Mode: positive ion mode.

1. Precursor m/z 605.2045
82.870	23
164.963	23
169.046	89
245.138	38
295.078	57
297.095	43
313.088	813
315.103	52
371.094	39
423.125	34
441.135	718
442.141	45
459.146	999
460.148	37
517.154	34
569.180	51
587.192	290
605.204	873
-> Neutral losses: C6H10O4 to 459.146. Assigned ions: 587.192 C24H36NaO15+, 459.146 C18H28NaO12+, 441.135 C18H26NaO11+, 313.088 C12H18NaO8+, 295.078 C12H16NaO7+, 169.046 C6H10NaO4+. Tentative composition C24H38NaO16+. (p = 0.79). RT 2.8 min.

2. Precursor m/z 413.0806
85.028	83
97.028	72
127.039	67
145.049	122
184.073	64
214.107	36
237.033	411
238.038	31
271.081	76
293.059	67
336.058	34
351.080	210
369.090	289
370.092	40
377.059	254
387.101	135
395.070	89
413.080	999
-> Neutral losses: H2O to 395.070, 2 H2O to 377.059, CO2 to 369.090. Fragments with one fitting formula: 145.049 C6H9O4+, 127.039 C6H7O3+, 97.028 C5H5O2+, 85.028 C4H5O2+. Candidate ion formulas, none certain: C15H22N2NaO6S2+ (85% of fragment height). RT 2.8 min.

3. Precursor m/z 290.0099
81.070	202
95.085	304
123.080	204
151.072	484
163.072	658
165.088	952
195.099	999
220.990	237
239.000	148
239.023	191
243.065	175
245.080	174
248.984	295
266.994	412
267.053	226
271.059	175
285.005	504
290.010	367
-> Fragments with one fitting formula: 81.070 C6H9+. RT 2.8 min.

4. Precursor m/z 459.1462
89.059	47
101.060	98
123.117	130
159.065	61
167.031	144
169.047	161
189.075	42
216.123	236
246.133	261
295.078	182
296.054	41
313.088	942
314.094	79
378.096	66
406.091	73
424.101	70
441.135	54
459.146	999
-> Neutral losses: C6H10O4 to 313.088. Assigned ions: 313.088 C12H18NaO8+, 295.078 C12H16NaO7+, 169.047 C6H10NaO4+. Tentative composition C18H28NaO12+. (p = 0.87). RT 3.0 min.

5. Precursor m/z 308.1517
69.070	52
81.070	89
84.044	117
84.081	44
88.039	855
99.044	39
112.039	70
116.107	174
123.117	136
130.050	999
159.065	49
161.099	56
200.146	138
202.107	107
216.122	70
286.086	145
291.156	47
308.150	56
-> Fragments with one fitting formula: 130.050 C5H8NO3+, 123.117 C9H15+, 116.107 C6H14NO+, 88.039 C3H6NO2+, 84.044 C4H6NO+. Candidate ion formulas, none certain: C13H26NO5S+ (91% of fragment height). If right, neutral C13H25NO5S, [M+H]+. RT 3.3 min.

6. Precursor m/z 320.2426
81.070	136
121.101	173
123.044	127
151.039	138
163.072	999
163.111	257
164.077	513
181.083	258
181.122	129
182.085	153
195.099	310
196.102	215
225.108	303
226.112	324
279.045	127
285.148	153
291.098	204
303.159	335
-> Fragments with one fitting formula: 81.070 C6H9+. RT 3.3 min.

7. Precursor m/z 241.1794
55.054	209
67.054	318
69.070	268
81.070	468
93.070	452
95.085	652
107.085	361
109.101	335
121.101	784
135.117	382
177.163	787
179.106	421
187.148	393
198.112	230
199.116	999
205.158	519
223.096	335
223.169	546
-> Neutral losses: H2O to 223.169, 2 H2O to 205.158, 3 H2O to 187.148, CH2O2 + H2O to 177.163. The ion is C14H25O3+. (p = 0.99). RT 3.7 min.

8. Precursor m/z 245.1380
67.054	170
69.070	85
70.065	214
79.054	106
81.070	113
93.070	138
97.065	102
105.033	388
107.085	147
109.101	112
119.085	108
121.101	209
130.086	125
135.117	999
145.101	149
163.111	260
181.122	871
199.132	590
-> Neutral losses: CH2O2 to 199.132, CH2O2 + H2O to 181.122. Fragments with one fitting formula: 135.117 C10H15+, 107.085 C8H11+, 93.070 C7H9+, 70.065 C4H8N+, 67.054 C5H7+. Possible markers: 70.065 (proline immonium). RT 3.8 min.

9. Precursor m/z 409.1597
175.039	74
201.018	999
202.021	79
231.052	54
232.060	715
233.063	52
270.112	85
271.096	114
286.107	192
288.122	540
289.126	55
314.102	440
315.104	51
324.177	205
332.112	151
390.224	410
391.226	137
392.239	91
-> Candidate ion formulas, none certain: C19H25N2O8+ (71% of fragment height). If right, neutral C19H24N2O8, [M+H]+. RT 3.9 min.

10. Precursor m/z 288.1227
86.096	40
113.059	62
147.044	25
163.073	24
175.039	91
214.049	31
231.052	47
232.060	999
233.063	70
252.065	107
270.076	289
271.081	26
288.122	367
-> Neutral losses: C4H8 to 232.060. Tentative composition C16H18NO4+. (p = 0.60). RT 3.9 min.

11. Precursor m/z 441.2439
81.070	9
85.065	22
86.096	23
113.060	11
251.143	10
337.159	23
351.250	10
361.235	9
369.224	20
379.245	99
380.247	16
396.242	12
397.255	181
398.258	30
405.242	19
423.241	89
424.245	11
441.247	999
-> Neutral losses: CO2 to 397.255. Fragments with one fitting formula: 113.060 C6H9O2+, 86.096 C5H12N+, 85.065 C5H9O+. RT 3.9 min.

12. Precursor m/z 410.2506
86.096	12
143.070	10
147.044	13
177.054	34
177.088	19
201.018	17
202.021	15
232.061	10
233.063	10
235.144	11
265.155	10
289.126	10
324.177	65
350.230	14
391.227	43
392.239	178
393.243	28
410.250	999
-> Neutral losses: H2O to 392.239. Tentative composition C20H37NNaO6+. (p = 0.85). RT 3.9 min.

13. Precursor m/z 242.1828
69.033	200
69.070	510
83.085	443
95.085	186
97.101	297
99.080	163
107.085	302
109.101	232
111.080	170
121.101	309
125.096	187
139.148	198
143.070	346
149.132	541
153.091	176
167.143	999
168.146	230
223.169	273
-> Unassigned. RT 4.2 min.

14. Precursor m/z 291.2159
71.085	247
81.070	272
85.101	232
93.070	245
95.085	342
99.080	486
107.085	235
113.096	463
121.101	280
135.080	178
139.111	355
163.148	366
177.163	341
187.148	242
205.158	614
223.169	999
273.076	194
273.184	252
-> Tentative composition C15H31O5+. This ion alone may not settle the call. (p = 0.89). RT 4.3 min.

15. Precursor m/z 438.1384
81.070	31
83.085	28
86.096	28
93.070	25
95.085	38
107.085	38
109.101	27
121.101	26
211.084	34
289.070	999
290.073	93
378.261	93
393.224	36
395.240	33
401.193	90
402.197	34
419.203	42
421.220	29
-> C20H24NO10+; most likely C20H20O10 as [M+NH4]+. No structure assigned. (p = 0.73). RT 4.5 min.

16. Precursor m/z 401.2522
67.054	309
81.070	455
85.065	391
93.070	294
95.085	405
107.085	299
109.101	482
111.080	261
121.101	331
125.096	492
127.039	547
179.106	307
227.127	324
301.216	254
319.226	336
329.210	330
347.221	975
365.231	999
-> Neutral losses: 2 H2O to 365.231, 3 H2O to 347.221. C21H37O7+; most likely C21H36O7 as [M+H]+. No structure assigned. (p = 0.77). RT 4.7 min.

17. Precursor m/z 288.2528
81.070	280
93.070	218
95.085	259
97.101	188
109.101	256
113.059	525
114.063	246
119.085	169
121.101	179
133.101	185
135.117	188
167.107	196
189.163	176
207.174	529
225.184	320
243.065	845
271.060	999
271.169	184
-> Tentative composition C16H34NO3+. The call may need more than this one scan. (p = 0.58). RT 4.9 min.

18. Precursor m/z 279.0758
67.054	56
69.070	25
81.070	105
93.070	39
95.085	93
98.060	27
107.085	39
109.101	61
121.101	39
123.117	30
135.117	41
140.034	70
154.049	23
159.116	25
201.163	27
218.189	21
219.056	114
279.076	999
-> Fragments with one fitting formula: 140.034 C6H6NO3+, 95.085 C7H11+, 93.070 C7H9+, 81.070 C6H9+, 67.054 C5H7+. RT 5.1 min.

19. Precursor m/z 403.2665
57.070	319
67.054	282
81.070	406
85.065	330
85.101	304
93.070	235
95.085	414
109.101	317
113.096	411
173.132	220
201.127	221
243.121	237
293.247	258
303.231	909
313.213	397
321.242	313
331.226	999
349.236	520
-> Neutral losses: 3 H2O to 349.236. Fragments with one fitting formula: 113.096 C7H13O+, 95.085 C7H11+, 85.065 C5H9O+, 81.070 C6H9+, 57.070 C4H9+. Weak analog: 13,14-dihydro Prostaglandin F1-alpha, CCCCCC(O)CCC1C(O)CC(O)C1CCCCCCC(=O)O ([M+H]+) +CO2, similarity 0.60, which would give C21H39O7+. RT 5.5 min.

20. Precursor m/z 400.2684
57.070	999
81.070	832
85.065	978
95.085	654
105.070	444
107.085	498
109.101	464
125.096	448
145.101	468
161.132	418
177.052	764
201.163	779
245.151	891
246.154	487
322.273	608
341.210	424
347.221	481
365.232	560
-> Neutral losses: H2O + NH3 to 365.232. Tentative composition C21H38NO6+. (p = 0.83). RT 5.7 min.

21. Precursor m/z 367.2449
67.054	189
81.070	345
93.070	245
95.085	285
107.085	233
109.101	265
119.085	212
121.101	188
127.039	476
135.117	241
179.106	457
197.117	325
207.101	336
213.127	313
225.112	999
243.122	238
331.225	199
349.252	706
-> Neutral losses: 2 H2O to 331.225. Tentative composition C19H36NaO5+. This ion alone may not settle the call. (p = 0.74). RT 6.3 min.

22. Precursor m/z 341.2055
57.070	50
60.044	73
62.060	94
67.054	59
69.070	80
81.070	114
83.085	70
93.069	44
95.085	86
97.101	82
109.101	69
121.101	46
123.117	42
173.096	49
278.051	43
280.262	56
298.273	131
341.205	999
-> Fragments with one fitting formula: 97.101 C7H13+, 95.085 C7H11+, 81.070 C6H9+, 69.070 C5H9+, 62.060 C2H8NO+. RT 6.4 min.

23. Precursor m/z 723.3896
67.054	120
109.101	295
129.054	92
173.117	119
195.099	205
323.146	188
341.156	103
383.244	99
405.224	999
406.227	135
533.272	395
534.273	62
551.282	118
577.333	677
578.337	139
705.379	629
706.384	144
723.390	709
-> Neutral losses: H2O to 705.379, C6H10O4 to 577.333. Fragments with one fitting formula: 173.117 C9H17O3+, 129.054 C6H9O3+, 109.101 C8H13+, 67.054 C5H7+. RT 6.5 min.

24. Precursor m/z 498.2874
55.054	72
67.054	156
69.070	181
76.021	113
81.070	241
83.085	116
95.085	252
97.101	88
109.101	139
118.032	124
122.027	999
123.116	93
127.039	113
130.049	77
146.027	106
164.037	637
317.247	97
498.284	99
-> Tentative composition C26H44NO6S+. (p = 0.86). RT 7.2 min.

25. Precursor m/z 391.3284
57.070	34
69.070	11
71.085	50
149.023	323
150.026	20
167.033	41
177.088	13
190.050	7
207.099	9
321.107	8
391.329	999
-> Fragments with one fitting formula: 71.085 C5H11+, 57.070 C4H9+. RT 7.6 min.

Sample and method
Source: Alternaria
Acquired on: Q Exactive
Extract: ethyl acetate
Method: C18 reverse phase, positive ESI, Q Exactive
Material: fungal culture extract
Time: 3 weeks
Study: Chemical and Genetic Fungal Diversity
